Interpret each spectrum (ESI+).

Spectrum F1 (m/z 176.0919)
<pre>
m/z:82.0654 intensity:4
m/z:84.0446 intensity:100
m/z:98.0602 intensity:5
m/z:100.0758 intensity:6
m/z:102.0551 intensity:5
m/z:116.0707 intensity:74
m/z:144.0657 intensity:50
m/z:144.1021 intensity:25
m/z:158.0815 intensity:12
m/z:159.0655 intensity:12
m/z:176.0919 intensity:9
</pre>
Tentatively dimethyl 2-aminopentanedioate, COC(=O)CCC(N)C(=O)OC (C7H13NO4, [M+H]+). Class: Carboxylic acids and derivatives. Retention time: 1.0 min.
Ranked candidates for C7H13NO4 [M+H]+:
  dimethyl 2-aminopentanedioate, COC(=O)CCC(N)C(=O)OC (0.69)
  not listed (0.31)
Peaks:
  82.0654 = C5H8N+ loss of C2H6O4
  84.0446 = C4H6NO+ loss of C3H8O3
  98.0602 = C5H8NO+ loss of C2H6O3
  100.0758 = C5H10NO+ loss of C2H4O3
  102.0551 = C4H8NO2+ loss of C3H6O2
  116.0707 = C5H10NO2+ loss of C2H4O2
  144.0657 = C6H10NO3+ loss of CH4O
  158.0815 = C7H12NO3+ loss of H2O
  159.0655 = C7H11O4+ loss of NH3
  176.0919 = precursor

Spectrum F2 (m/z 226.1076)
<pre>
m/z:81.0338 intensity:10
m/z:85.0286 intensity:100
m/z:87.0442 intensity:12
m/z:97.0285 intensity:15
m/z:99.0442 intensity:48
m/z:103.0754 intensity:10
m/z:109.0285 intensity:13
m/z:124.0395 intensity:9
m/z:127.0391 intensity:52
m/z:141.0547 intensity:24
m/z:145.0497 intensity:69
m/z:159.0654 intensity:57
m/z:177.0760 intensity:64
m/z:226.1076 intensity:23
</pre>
Low-mass fragments fit 159.0654 C7H11O4+, 145.0497 C6H9O4+, 141.0547 C7H9O3+, 127.0391 C6H7O3+, 124.0395 C6H6NO2+, 109.0285 C6H5O2+, 103.0754 C5H11O2+, 99.0442 C5H7O2+, 97.0285 C5H5O2+, 87.0442 C4H7O2+, 85.0286 C4H5O2+, 81.0338 C5H5O+. No formula scored well. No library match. Retention time: 1.1 min.

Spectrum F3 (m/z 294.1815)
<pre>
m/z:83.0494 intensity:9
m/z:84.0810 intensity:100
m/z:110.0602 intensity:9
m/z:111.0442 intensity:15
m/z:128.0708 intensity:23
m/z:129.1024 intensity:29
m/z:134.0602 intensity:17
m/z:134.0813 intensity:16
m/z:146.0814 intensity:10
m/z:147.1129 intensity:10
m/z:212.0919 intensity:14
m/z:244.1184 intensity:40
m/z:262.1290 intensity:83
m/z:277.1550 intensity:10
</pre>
Precursor loses NH3 to 277.1550. Low-mass fragments fit 147.1129 C6H15N2O2+, 146.0814 C6H12NO3+, 134.0813 C5H12NO3+, 129.1024 C6H13N2O+, 128.0708 C6H10NO2+, 111.0442 C6H7O2+, 110.0602 C6H8NO+, 84.0810 C5H10N+, 83.0494 C5H7O+. Commonly read as 84.0810 (lysine or pipecolate immonium), though other structures fit. No formula scored well. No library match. Retention time: 1.1 min.

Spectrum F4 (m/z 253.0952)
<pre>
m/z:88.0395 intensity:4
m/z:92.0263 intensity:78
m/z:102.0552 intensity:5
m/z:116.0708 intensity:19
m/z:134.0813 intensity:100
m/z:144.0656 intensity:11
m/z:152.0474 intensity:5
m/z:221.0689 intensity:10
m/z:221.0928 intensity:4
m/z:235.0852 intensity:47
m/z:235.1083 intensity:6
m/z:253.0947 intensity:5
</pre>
Precursor loses H2O to 235.0852. Low-mass fragments fit 144.0656 C6H10NO3+, 134.0813 C5H12NO3+, 116.0708 C5H10NO2+. Formula candidates: C9H18ClN2O4+ (82% of fragment height). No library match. Retention time: 1.1 min.

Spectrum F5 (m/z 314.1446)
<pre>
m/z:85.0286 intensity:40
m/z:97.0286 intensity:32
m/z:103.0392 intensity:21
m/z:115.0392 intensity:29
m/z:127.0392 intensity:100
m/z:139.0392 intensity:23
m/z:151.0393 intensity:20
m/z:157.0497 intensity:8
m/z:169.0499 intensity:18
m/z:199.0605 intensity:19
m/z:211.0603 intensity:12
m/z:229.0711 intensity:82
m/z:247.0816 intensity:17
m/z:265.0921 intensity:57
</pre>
[M+NH4]+ of C11H20O9; a weak lead is COC(=O)C1(OC)CC(O)C(O)C(C(O)C(O)CO)O1 or something close to it. Class: Organooxygen compounds. Retention time: 1.2 min.
Ranked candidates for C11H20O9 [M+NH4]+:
  COC(=O)C1(OC)CC(O)C(O)C(C(O)C(O)CO)O1 (0.20)
  not listed (0.80)
Peaks:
  85.0286 = C4H5O2+
  97.0286 = C5H5O2+
  103.0392 = C4H7O3+
  115.0392 = C5H7O3+
  127.0392 = C6H7O3+
  139.0392 = C7H7O3+
  151.0393 = C8H7O3+
  157.0497 = C7H9O4+
  169.0499 = C8H9O4+
  199.0605 = C9H11O5+
  211.0603 = C10H11O5+
  229.0711 = C10H13O6+ loss of CH11NO3
  247.0816 = C10H15O7+ loss of CH9NO2
  265.0921 = C10H17O8+ loss of CH7NO

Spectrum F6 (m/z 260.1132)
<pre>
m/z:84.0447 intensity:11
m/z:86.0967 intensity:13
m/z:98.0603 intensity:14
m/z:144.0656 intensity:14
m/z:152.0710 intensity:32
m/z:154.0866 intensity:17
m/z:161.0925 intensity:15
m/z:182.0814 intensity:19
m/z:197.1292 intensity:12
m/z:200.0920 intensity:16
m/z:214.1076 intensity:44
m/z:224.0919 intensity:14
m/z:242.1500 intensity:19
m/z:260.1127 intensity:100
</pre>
Ion C11H18NO6+, likely [M+H]+ of C11H17NO6; structure open. Class: Carboxylic acids and derivatives. Retention time: 1.3 min.
Peaks:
  84.0447 = C4H6NO+
  86.0967 = C5H12N+
  98.0603 = C5H8NO+
  144.0656 = C6H10NO3+
  152.0710 = C8H10NO2+
  154.0866 = C8H12NO2+
  182.0814 = C9H12NO3+ loss of C2H6O3
  200.0920 = C9H14NO4+ loss of C2H4O2
  214.1076 = C10H16NO4+ loss of CH2O2
  224.0919 = C11H14NO4+ loss of 2 H2O
  260.1127 = precursor

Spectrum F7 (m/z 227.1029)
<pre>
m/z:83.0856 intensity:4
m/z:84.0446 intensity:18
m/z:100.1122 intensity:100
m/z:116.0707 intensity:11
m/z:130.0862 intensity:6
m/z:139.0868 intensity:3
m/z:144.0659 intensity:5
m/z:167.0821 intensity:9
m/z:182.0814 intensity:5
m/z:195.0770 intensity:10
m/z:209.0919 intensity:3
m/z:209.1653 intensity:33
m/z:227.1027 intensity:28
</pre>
Ion C10H15N2O4+, likely [M+H]+ of C10H14N2O4; structure open. Retention time: 1.3 min.

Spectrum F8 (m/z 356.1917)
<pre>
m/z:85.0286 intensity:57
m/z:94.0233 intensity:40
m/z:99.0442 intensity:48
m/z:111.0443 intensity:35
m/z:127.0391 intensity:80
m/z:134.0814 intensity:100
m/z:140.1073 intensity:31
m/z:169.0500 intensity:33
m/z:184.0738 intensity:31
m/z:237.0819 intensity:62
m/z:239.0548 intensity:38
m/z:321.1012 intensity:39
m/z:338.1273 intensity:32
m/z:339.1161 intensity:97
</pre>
Low-mass fragments fit 140.1073 C8H14NO+, 134.0814 C5H12NO3+, 127.0391 C6H7O3+, 111.0443 C6H7O2+, 99.0442 C5H7O2+, 85.0286 C4H5O2+. No formula scored well. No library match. Retention time: 1.5 min.

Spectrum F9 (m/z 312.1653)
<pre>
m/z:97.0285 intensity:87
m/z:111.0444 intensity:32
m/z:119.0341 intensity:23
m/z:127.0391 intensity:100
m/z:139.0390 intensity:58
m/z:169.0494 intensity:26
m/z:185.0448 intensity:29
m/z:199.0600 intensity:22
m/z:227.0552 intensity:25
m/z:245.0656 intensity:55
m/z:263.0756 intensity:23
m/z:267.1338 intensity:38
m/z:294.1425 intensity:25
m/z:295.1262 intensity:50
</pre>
Ion formula probably C12H26NO8+. Another ion of the same compound would help confirm this. Retention time: 1.5 min.
Peaks:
  97.0285 = C5H5O2+
  111.0444 = C6H7O2+
  119.0341 = C4H7O4+
  127.0391 = C6H7O3+
  139.0390 = C7H7O3+
  169.0494 = C8H9O4+
  199.0600 = C9H11O5+

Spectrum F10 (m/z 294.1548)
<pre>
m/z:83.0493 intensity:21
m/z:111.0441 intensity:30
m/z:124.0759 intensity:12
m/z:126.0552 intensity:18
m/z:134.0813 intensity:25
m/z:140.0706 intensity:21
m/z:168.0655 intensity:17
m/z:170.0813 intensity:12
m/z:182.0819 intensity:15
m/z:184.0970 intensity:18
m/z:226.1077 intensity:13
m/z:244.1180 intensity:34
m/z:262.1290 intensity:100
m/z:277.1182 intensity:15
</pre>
Ion C12H24NO7+, likely [M+H]+ of C12H23NO7; structure open. Retention time: 1.5 min.
Peaks:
  83.0493 = C5H7O+
  111.0441 = C6H7O2+
  124.0759 = C7H10NO+
  126.0552 = C6H8NO2+
  134.0813 = C5H12NO3+
  140.0706 = C7H10NO2+
  182.0819 = C9H12NO3+
  184.0970 = C9H14NO3+
  226.1077 = C11H16NO4+ loss of CH8O3
  244.1180 = C11H18NO5+ loss of CH6O2
  262.1290 = C11H20NO6+ loss of CH4O

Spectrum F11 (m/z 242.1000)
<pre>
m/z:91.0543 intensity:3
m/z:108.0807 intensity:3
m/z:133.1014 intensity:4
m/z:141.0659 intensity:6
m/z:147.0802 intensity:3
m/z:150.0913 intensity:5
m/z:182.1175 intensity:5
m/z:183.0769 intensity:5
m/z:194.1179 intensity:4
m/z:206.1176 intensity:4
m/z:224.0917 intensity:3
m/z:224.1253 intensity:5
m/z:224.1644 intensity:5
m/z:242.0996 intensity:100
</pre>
Ion formula C9H17NNaO5+; adduct and structure open. Another ion of the same compound would help confirm this. Retention time: 1.5 min.

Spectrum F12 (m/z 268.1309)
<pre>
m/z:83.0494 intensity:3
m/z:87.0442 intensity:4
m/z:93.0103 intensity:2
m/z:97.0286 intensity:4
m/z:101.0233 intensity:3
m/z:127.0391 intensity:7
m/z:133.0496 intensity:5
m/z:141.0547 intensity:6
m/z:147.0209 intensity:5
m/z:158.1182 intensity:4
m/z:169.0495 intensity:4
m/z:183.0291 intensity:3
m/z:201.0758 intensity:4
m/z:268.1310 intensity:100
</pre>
Formula candidates: C10H23NO5P+ (83% of fragment height). If C10H23NO5P+: main product ions: 158.1182 C8H16NO2+, 147.0209 C5H8O3P+, 97.0286 C5H5O2+, 87.0442 C4H7O2+, 83.0494 C5H7O+. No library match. Retention time: 1.6 min.

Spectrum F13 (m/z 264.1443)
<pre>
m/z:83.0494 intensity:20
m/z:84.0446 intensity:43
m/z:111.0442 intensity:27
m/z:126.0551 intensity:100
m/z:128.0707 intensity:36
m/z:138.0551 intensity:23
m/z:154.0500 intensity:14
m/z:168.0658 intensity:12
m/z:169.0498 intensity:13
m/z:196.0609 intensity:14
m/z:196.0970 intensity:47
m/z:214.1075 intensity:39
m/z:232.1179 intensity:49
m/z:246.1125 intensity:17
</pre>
Ion C11H22NO6+, likely [M+H]+ of C11H21NO6; structure open. Retention time: 1.6 min.
Peaks:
  83.0494 = C5H7O+
  84.0446 = C4H6NO+
  111.0442 = C6H7O2+
  126.0551 = C6H8NO2+
  128.0707 = C6H10NO2+
  138.0551 = C7H8NO2+
  168.0658 = C8H10NO3+ loss of C3H12O3
  169.0498 = C8H9O4+ loss of C3H13NO2
  196.0970 = C10H14NO3+ loss of CH8O3
  214.1075 = C10H16NO4+ loss of CH6O2
  232.1179 = C10H18NO5+ loss of CH4O

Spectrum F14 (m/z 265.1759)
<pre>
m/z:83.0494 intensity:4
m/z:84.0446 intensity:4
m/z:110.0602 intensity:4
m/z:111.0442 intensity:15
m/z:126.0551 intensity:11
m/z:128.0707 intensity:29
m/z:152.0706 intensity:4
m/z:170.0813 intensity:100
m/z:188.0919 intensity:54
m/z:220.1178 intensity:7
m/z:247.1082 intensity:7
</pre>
Ion C11H25N2O5+, likely [M+NH4]+ of C11H21NO5; structure open. Retention time: 1.6 min.
Peaks:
  111.0442 = C6H7O2+
  126.0551 = C6H8NO2+
  128.0707 = C6H10NO2+
  152.0706 = C8H10NO2+
  170.0813 = C8H12NO3+ loss of C3H13NO2
  188.0919 = C8H14NO4+ loss of C3H11NO
  220.1178 = C9H18NO5+ loss of C2H7N

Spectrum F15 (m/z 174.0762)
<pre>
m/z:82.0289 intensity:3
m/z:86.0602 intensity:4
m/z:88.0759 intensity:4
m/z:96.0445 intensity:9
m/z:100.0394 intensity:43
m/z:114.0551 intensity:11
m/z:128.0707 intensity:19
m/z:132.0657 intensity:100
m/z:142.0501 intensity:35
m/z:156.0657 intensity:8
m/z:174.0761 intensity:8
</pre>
Ion C7H12NO4+, likely [M+H]+ of C7H11NO4; structure open. Retention time: 1.6 min.
Peaks:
  96.0445 = C5H6NO+ loss of C2H6O3
  100.0394 = C4H6NO2+ loss of C3H6O2
  114.0551 = C5H8NO2+ loss of C2H4O2
  128.0707 = C6H10NO2+ loss of CH2O2
  132.0657 = C5H10NO3+ loss of C2H2O
  142.0501 = C6H8NO3+ loss of CH4O
  156.0657 = C7H10NO3+ loss of H2O
  174.0761 = precursor

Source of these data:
Source given for the study: Ocean Environmental Samples
Mass spectrometer: Q Exactive
Setting: ocean, CCE P2107 cruise
Method: Q Exactive
Title: 220420 CCEP2107JA EnvMetabOrbi
